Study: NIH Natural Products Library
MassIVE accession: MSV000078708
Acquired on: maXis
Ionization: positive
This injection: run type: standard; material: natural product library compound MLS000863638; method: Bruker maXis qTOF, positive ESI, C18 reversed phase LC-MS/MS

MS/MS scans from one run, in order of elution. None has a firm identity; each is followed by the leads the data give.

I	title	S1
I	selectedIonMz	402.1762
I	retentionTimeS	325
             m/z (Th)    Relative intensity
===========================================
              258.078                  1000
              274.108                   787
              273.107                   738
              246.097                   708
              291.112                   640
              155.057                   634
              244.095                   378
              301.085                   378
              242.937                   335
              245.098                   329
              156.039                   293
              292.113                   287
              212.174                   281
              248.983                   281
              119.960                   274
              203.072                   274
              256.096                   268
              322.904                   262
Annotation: [M+H]+ of C24H23N3O3; a weak lead is COc1ccccc1-c1nc(C(=O)NCC2CCCO2)cc2c1[nH]c1ccccc12 or something close to it. A better scan would help confirm this.
Peak assignments: 301.085: C20H13O3+ | 291.112: C18H15N2O2+ | 256.096: C15H14NO3+ | 245.098: C18H13O+ | 244.095: C14H14NO3+ | 203.072: C12H11O3+ | 156.039: C5H6N3O3+
Possible structures for C24H23N3O3 [M+H]+ (probability): COc1ccccc1-c1nc(C(=O)NCC2CCCO2)cc2c1[nH]c1ccccc12, p=15% | COc1ccccc1-c1[nH]c(C(=O)NCC2CCCO2)cc2c3ccccc3nc1-2, p=10% | COc1ccc(-c2[nH]c(C(=O)NCC3CCCO3)cc3c4ccccc4nc2-3)cc1, p=7% | COc1cccc(-c2[nH]c(C(=O)NCC3CCCO3)cc3c4ccccc4nc2-3)c1, p=5% | other, p=63%

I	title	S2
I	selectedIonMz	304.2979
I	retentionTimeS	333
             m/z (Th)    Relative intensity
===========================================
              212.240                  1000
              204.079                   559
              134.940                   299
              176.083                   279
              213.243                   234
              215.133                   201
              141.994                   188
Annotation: [M]+ of C21H38N; a weak lead is Benzododecinium, CCCCCCCCCCCC[N+](C)(C)Cc1ccccc1 or something close to it. Much of the strong signal is not assigned to this ion.

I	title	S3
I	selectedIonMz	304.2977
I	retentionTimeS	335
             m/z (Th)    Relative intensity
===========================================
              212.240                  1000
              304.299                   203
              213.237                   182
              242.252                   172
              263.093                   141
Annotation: Best ion formula, uncertain: C21H38N+.
Peak assignments: 304.299: precursor | 212.240: C14H30N+ (loss of C7H8)

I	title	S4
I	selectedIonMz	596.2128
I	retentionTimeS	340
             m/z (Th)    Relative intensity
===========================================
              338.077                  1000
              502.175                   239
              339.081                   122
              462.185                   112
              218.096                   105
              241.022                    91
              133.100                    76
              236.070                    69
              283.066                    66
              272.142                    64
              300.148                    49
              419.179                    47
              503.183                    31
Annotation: Tentative formulas, best first: C31H34NO11+ 0.14.

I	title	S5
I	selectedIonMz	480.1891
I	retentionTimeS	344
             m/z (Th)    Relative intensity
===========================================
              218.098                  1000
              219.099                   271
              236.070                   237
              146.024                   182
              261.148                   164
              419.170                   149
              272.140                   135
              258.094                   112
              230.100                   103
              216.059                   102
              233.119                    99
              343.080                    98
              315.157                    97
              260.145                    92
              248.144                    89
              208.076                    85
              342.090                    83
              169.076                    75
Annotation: Best ion formula, uncertain: C29H26N3O4+.
Peak assignments: 342.090: C20H12N3O3+ | 272.140: C15H18N3O2+ | 260.145: C19H18N+ | 258.094: C18H12NO+ | 248.144: C18H18N+ | 236.070: C15H10NO2+ | 233.119: C14H17O3+ | 230.100: C17H12N+ | 218.098: C16H12N+ | 208.076: C14H10NO+ | 169.076: C11H9N2+
Possible structures for C29H25N3O4 [M+H]+ (probability): CC(C)c1ccc(C2c3[nH]c4ccccc4c3CC3C(=O)N(c4ccc(C(=O)O)cc4)C(=O)N32)cc1, p=30% | CC(C)c1ccc(C2c3[nH]c4ccccc4c3CC3C(=O)N(c4ccccc4C(=O)O)C(=O)N32)cc1, p=20% | other, p=50%

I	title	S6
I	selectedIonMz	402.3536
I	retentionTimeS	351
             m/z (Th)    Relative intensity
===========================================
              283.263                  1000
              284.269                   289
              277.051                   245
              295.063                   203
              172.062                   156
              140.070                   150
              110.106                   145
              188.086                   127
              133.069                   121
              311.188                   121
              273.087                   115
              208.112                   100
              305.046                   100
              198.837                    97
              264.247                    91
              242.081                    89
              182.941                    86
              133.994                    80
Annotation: Best ion formula, uncertain: C23H48NO4+. A better scan would help confirm this.

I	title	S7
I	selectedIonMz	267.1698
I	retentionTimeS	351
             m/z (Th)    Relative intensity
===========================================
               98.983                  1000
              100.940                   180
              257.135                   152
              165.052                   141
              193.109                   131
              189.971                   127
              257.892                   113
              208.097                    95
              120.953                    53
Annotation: Best ion formula, uncertain: C12H28O4P+.
Peak assignments: 98.983: H4O4P+
Possible structures for C12H27O4P [M+H]+ (probability): Tributyl phosphate, CCCCOP(=O)(OCCCC)OCCCC, p=14% | other, p=86%

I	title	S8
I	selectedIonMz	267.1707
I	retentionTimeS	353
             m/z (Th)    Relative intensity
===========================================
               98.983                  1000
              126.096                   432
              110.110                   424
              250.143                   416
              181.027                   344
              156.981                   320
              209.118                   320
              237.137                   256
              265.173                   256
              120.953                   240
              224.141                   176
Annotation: The ion is C12H28O4P+. A better scan would help confirm this. Much of the strong signal is not assigned to this ion.

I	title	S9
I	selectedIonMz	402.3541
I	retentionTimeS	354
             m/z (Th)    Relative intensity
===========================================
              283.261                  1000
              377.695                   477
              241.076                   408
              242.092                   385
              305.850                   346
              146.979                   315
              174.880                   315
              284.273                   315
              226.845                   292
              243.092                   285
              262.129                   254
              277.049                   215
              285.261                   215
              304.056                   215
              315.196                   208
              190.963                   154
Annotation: Best ion formula, uncertain: C23H48NO4+. A better scan would help confirm this. Much of the strong signal is not assigned to this ion.

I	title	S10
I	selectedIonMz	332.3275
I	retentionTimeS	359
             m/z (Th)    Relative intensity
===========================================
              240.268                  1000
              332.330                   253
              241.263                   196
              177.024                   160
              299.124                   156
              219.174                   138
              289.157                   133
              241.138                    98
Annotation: [M]+ of C23H42N; a weak lead is Benzyl-dimethyl-tetradecylammonium, CCCCCCCCCCCCCC[N+](C)(C)Cc1ccccc1 or something close to it.
Peak assignments: 332.330: precursor | 240.268: C16H34N+ (loss of C7H8)
Possible structures for C23H42N [M]+ (probability): Benzyl-dimethyl-tetradecylammonium, CCCCCCCCCCCCCC[N+](C)(C)Cc1ccccc1, p=61% | other, p=39%

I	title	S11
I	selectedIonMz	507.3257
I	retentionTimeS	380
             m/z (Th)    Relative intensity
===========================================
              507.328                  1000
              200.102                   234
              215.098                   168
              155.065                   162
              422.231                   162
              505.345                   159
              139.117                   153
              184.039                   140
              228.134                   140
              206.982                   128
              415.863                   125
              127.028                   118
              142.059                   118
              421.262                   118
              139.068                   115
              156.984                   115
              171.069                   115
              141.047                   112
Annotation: Best ion formula, uncertain: C29H47O7+. A better scan would help confirm this.

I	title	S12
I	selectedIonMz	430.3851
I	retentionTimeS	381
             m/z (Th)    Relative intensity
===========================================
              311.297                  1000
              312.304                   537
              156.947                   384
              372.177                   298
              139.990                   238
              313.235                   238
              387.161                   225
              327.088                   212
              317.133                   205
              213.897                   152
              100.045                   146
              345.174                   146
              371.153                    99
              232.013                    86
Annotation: Best ion formula, uncertain: C25H52NO4+. A better scan would help confirm this. Much of the strong signal is not assigned to this ion.

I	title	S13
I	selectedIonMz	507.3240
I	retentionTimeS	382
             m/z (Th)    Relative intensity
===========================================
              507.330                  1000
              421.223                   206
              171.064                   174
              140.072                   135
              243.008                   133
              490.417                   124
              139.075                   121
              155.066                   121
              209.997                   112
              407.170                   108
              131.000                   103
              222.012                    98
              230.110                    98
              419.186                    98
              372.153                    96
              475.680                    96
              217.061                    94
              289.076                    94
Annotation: Best ion formula, uncertain: C29H47O7+. A better scan would help confirm this.

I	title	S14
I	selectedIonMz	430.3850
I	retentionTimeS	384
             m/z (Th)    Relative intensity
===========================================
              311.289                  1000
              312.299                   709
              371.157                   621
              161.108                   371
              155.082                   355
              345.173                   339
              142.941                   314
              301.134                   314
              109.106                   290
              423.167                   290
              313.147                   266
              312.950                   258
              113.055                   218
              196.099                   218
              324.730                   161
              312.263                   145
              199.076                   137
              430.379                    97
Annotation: Best ion formula, uncertain: C25H52NO4+. A better scan would help confirm this. Much of the strong signal is not assigned to this ion.

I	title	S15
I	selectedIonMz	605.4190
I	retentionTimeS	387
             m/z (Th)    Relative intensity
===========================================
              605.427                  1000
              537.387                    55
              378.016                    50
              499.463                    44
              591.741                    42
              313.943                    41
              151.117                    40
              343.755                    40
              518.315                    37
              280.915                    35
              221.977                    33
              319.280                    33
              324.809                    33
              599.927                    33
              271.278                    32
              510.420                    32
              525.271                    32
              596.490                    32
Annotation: Best ion formula, uncertain: C30H62NaO10+. This ion alone may not settle the call.

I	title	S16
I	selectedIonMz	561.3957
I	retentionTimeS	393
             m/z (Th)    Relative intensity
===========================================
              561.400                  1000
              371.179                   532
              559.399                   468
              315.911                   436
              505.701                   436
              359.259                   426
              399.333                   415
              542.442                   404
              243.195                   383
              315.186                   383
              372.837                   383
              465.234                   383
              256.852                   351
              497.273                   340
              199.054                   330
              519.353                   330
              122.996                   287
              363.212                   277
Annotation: Losses from the precursor: C3H6 to 519.353.

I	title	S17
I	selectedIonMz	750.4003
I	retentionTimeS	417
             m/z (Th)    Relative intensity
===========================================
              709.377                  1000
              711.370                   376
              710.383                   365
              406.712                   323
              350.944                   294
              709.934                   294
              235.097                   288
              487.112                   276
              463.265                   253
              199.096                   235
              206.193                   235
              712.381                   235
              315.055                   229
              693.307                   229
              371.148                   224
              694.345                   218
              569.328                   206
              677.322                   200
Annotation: Losses from the precursor: C4H8 to 694.345.

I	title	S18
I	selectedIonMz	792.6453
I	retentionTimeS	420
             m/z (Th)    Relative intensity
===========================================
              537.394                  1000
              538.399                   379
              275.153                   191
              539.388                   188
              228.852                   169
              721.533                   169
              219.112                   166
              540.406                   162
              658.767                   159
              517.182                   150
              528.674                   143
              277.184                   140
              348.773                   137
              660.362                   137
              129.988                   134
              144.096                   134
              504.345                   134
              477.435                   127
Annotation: Best ion formula, uncertain: C49H87NNaO5+. This ion alone may not settle the call.
Peak assignments: 537.394: C33H54NaO4+ | 477.435: C31H57O3+

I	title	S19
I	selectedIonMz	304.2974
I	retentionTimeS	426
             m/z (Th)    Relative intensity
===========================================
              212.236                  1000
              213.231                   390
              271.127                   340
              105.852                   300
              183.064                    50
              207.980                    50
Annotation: [M]+ of C21H38N; a weak lead is Benzododecinium, CCCCCCCCCCCC[N+](C)(C)Cc1ccccc1 or something close to it.

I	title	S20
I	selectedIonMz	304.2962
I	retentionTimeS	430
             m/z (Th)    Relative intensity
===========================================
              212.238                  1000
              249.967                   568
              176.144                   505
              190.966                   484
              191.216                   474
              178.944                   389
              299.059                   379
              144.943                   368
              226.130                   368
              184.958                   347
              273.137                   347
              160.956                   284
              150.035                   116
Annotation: Best ion formula, uncertain: C21H38N+. A better scan would help confirm this. Much of the strong signal is not assigned to this ion.

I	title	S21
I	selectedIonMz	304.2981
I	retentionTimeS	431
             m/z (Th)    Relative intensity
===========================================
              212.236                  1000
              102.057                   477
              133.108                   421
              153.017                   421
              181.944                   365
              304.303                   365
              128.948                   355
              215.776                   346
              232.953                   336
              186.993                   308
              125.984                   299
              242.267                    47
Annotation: [M]+ of C21H38N; a weak lead is Benzododecinium, CCCCCCCCCCCC[N+](C)(C)Cc1ccccc1 or something close to it. Much of the strong signal is not assigned to this ion.

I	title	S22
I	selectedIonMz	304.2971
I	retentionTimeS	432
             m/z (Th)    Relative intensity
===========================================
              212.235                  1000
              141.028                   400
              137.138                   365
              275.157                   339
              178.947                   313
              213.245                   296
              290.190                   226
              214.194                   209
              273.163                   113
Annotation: Best ion formula, uncertain: C21H38N+. A better scan would help confirm this. Much of the strong signal is not assigned to this ion.

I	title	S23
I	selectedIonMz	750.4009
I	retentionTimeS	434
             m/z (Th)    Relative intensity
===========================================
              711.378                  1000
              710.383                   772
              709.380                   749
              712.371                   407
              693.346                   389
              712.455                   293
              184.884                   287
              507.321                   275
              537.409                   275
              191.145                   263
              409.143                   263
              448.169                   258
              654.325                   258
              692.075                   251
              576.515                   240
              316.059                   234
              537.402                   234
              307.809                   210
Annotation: Tentative formulas, best first: C46H56NO8+ 0.13; C39H60NO13+ 0.08.

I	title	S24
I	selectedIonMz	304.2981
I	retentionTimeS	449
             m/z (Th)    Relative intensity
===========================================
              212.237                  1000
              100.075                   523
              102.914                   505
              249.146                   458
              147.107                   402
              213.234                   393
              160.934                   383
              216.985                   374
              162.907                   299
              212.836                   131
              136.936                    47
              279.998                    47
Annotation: Best ion formula, uncertain: C21H38N+. A better scan would help confirm this. Much of the strong signal is not assigned to this ion.

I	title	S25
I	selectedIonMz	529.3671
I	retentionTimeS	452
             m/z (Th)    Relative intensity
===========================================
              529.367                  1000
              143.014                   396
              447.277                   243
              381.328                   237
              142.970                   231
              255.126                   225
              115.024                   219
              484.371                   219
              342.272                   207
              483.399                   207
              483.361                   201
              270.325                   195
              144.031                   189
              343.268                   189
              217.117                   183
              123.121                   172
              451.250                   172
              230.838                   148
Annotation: Losses from the precursor: CH2O2 to 483.361. Tentative formulas, best first: C28H53N2O5S+ 0.14.
